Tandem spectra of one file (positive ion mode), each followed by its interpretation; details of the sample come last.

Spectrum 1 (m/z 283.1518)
strong (>30%): 283.152 [precursor]
medium (5-30%): 265.141 [C13H22NaO4+]
weak (<5%): 266.145 99.044 [C5H7O2+] 123.081 [C8H11O+] 199.112 247.133 111.044 [C6H7O2+] 89.060 [C4H9O2+] 145.101 [C11H13+] 95.049 [C6H7O+] 229.122 80.948 183.117 105.070 [C8H9+] 201.128 147.081 [C10H11O+] 237.798 69.070 [C5H9+] 113.131 62.050
Ion C13H24NaO5+, likely [M+Na]+ of C13H24O5; structure open. Observed at 2.4 min.

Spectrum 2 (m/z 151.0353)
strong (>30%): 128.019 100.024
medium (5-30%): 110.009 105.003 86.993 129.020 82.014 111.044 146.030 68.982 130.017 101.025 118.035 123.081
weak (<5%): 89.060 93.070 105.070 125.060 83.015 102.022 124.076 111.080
Probably not a sample metabolite as such: magnesium adduct ion, MgC5H7N2O2+. Observed at 2.5 min.

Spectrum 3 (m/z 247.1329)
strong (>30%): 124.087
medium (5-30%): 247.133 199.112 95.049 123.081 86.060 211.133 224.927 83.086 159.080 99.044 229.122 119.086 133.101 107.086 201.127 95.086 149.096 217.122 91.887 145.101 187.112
Ion formula C15H19O3+; adduct and structure open. Observed at 2.5 min.

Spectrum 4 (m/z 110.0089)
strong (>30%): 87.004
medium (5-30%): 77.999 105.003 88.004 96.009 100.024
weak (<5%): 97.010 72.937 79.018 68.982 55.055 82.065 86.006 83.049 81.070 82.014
Probably not a sample metabolite as such: magnesium adduct ion, MgC3H4NO2+. Observed at 2.4 min.

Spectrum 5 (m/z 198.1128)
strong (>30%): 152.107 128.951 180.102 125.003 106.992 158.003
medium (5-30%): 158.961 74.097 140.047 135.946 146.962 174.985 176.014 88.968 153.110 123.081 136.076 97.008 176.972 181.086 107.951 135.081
Ion C10H16NO3+, likely [M+H]+ of C10H15NO3; structure open. Much of the strong signal is not assigned to this ion. Observed at 2.4 min.

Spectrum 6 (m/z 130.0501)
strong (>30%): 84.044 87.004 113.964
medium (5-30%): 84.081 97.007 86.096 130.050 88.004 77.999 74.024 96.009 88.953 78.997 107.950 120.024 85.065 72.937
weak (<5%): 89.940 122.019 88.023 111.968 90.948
Ion C5H8NO3+, likely [M+H]+ of C5H7NO3; structure open. Much of the strong signal is not assigned to this ion. Observed at 2.5 min.

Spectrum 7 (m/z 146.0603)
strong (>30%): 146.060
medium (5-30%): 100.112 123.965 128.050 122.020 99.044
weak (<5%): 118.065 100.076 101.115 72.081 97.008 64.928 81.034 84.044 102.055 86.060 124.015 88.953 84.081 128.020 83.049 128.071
Tentative composition C9H8NO+. Observed at 2.4 min.

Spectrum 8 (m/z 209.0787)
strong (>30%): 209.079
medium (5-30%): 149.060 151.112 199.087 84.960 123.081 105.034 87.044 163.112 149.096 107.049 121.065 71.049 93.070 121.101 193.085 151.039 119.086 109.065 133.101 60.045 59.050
Fragments with one fitting formula: 123.081 C8H11O+, 109.065 C7H9O+, 93.070 C7H9+, 87.044 C4H7O2+, 71.049 C4H7O+, 60.045 C2H6NO+, 59.050 C3H7O+. Observed at 2.4 min.

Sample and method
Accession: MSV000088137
